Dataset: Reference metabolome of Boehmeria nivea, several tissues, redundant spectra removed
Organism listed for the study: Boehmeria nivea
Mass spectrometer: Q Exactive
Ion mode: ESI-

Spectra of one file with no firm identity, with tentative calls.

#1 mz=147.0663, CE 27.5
strong (>30%): 85.0295 [C4H5O2- loss of C2H6O2] 101.0244 [C4H5O3- loss of C2H6O] 147.0664 [C6H11O4- (precursor)]
medium (5-30%): 57.0345 [C3H5O- loss of C3H6O3] 59.0138 [C2H3O2- loss of C4H8O2] 71.0140 [C3H3O2- loss of C3H8O2] 71.0501 [C4H7O- loss of C2H4O3] 73.0294 [C3H5O2- loss of C3H6O2] 83.0502 [C5H7O- loss of CH2O2 + H2O] 87.0087 [C3H3O3- loss of C3H8O] 92.9600 101.0608 [C5H9O2- loss of CH2O2] 103.0400 [C4H7O3- loss of C2H4O] 129.0198
Best ion formula, uncertain: C6H11O4-. The call may need more than this one scan. Estimated probability 0.84.

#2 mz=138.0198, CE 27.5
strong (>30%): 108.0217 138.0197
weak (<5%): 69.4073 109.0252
Ion C6H4NO3-, likely [M-H]- of C6H5NO3; structure open.

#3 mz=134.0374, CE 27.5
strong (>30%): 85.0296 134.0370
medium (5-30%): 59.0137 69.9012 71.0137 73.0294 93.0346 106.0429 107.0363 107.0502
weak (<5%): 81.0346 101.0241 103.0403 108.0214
Losses from the precursor: CO to 106.0429. By mass alone: 93.0346 C6H5O-, 81.0346 C5H5O-.

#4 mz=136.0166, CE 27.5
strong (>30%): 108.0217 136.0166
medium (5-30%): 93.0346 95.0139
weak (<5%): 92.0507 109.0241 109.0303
Losses from the precursor: CO to 108.0217. By mass alone: 95.0139 C5H3O2-.

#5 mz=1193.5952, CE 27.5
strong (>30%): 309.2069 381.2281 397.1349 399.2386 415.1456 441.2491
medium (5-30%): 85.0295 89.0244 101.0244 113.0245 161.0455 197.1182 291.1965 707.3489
Ion formula C57H93O26-; adduct and structure open.

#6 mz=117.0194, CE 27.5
strong (>30%): 73.0294 [C3H5O2- loss of CO2]
medium (5-30%): 99.0087 [C4H3O3- loss of H2O] 117.0194 [C4H5O4- (precursor)]
weak (<5%): 74.0327
Likely Succinic acid, O=C(O)CCC(=O)O (C4H6O4, [M-H]-). Estimated probability 0.73.
Ranked candidates for C4H6O4 [M-H]-: Succinic acid, O=C(O)CCC(=O)O: 0.73 | none of these: 0.27

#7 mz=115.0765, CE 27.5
strong (>30%): 115.0765 [C6H11O2- (precursor)]
medium (5-30%): 71.0138 [C3H3O2- loss of C3H8]
weak (<5%): 70.0302 71.0504 [C4H7O- loss of C2H4O] 97.9312
Ion C6H11O2-, likely [M-H]- of C6H12O2; structure open. Estimated probability 0.90.

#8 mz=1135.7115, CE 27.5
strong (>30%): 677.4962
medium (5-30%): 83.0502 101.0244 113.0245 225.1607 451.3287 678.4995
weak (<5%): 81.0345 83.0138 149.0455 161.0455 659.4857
By mass alone: 113.0245 C5H5O3-, 101.0244 C4H5O3-, 83.0502 C5H7O-.

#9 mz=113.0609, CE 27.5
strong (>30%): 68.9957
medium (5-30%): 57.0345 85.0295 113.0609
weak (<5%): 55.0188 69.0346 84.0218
Ion formula C6H9O2-; adduct and structure open. Much of the strong signal is not assigned to this ion.

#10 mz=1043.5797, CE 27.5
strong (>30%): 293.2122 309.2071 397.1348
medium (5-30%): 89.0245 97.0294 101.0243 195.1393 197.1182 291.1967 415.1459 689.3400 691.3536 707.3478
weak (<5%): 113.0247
By mass alone: 101.0243 C4H5O3-, 97.0294 C5H5O2-, 89.0245 C3H5O3-.

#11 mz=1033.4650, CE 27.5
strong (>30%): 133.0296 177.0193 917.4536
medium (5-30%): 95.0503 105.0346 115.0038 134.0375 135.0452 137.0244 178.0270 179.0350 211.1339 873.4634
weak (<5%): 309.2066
By mass alone: 137.0244 C7H5O3-, 115.0038 C4H3O4-, 105.0346 C7H5O-, 95.0503 C6H7O-.

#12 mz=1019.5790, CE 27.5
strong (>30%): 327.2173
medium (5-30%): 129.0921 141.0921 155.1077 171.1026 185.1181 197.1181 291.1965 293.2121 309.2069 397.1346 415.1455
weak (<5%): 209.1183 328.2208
By mass alone: 155.1077 C9H15O2-, 141.0921 C8H13O2-, 129.0921 C7H13O2-.

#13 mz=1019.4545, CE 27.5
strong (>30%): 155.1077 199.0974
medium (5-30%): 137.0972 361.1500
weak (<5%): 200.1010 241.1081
By mass alone: 155.1077 C9H15O2-, 137.0972 C9H13O-.

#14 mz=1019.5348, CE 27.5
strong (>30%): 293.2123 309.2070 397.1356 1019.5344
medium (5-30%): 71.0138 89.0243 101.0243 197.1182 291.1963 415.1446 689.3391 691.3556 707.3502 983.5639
By mass alone: 101.0243 C4H5O3-, 89.0243 C3H5O3-, 71.0138 C3H3O2-.

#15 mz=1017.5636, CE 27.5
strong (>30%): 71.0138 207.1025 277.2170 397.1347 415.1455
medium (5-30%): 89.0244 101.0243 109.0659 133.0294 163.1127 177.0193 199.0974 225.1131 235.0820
By mass alone: 109.0659 C7H9O-, 101.0243 C4H5O3-, 89.0244 C3H5O3-, 71.0138 C3H3O2-.

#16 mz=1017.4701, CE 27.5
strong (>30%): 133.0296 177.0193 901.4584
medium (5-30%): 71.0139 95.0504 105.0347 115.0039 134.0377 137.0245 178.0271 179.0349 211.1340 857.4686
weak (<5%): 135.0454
By mass alone: 115.0039 C4H3O4-, 95.0504 C6H7O-, 71.0139 C3H3O2-.

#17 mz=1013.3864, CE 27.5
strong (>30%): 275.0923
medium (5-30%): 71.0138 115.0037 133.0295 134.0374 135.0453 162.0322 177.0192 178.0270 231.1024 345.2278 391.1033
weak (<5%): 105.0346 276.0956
By mass alone: 115.0037 C4H3O4-, 71.0138 C3H3O2-.

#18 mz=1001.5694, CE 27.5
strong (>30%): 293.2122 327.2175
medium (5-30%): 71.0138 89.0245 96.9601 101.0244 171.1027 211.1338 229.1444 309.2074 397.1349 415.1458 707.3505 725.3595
By mass alone: 101.0244 C4H5O3-, 89.0245 C3H5O3-, 71.0138 C3H3O2-.
